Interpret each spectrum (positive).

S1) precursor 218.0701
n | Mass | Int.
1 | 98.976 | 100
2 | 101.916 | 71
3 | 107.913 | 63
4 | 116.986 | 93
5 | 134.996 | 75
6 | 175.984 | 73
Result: Probably not a sample metabolite as such: calcium adduct ion, CaC7H16NO4+. The spectrum may be mixed. Retention 0.1 min.

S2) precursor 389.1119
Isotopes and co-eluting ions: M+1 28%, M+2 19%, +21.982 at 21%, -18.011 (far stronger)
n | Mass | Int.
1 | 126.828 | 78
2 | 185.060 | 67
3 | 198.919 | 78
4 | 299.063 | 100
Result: Tentative composition C20H16F3N2O3+. A better scan would help confirm this. Retention 0.0 min.
Peaks: m/z 185.060 C12H9O2+
Ranked candidates for C20H17F3N2O4 [M+H-H2O]+: floctafenine, O=C(OCC(O)CO)c1ccccc1Nc1ccnc2c(C(F)(F)F)cccc12: 0.27; other: 0.73

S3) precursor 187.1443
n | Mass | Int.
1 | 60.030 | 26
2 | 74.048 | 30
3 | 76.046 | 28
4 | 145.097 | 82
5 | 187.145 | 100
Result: Likely formula C9H18N2O2 ([M+H]+, ion C9H19N2O2+). The spectrum may be mixed. Retention 0.1 min.
Peaks: m/z 145.097 C6H13N2O2+ (loss of C3H6); m/z 187.145 C9H19N2O2+ precursor

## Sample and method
Species: Homo sapiens
Acquired on: Thermo Scientific Q Exactive Orbitrap
Material: cerebrospinal fluid
Treatment: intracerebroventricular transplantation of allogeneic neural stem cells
Method: lipidomics positive mode
Time: run-in end (before transplantation)
Clinical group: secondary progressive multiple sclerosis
This injection: time group: REND
Data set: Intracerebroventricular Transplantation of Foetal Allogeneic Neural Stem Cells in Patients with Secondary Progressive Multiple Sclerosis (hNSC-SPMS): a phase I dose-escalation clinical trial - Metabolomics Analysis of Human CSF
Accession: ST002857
